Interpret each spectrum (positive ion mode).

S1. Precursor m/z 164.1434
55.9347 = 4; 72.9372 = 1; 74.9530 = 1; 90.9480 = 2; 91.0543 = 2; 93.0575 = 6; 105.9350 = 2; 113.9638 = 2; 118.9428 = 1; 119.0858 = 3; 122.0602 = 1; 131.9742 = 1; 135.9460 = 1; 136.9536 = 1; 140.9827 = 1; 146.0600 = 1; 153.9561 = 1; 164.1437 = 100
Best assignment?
Likely formula C11H17N ([M+H]+, ion C11H18N+).

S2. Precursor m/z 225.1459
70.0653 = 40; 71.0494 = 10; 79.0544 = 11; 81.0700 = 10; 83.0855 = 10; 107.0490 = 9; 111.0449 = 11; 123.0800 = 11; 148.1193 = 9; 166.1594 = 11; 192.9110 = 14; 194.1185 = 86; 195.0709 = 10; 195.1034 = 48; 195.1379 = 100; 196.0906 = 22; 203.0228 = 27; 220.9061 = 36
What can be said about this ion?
Fragments with one fitting formula: 83.0855 C6H11+, 71.0494 C4H7O+.

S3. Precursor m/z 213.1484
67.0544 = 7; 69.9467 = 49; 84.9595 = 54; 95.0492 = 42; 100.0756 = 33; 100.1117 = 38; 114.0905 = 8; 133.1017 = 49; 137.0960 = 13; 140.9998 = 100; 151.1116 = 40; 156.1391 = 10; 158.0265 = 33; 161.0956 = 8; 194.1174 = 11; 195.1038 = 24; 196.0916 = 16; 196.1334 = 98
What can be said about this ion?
Ion formula probably C12H21O3+. Much of the strong signal is not assigned to this ion.

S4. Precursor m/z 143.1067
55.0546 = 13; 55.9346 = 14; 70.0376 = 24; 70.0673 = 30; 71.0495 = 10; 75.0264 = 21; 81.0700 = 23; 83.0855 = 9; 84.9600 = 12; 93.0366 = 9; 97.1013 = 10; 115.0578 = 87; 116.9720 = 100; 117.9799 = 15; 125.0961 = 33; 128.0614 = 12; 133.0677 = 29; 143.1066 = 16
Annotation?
The ion is C8H15O2+. Much of the strong signal is not assigned to this ion.

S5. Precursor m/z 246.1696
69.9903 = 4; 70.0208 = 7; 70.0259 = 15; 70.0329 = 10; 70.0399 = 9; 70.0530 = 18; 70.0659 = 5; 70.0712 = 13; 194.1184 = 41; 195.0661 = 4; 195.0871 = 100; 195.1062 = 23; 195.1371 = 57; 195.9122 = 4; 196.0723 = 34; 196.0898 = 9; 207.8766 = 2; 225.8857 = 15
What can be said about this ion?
Ion formula probably C12H24NO4+. Much of the strong signal is not assigned to this ion.

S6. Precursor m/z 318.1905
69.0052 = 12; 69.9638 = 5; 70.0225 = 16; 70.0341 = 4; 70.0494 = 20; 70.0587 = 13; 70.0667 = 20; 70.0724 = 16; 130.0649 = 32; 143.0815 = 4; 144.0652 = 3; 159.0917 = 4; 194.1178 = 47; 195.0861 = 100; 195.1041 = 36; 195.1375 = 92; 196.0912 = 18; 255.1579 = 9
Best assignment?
Candidate ion formulas, none certain: C15H28NO6+, score 0.22.

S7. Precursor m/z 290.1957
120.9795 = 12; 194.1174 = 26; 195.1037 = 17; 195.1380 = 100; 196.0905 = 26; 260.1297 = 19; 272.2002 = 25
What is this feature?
Candidate ion formulas, none certain: C14H28NO5+, score 0.14.

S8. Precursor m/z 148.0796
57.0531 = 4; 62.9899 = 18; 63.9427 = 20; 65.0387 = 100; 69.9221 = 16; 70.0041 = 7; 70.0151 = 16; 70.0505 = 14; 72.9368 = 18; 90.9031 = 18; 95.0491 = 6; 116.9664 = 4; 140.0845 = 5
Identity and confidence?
No annotation.
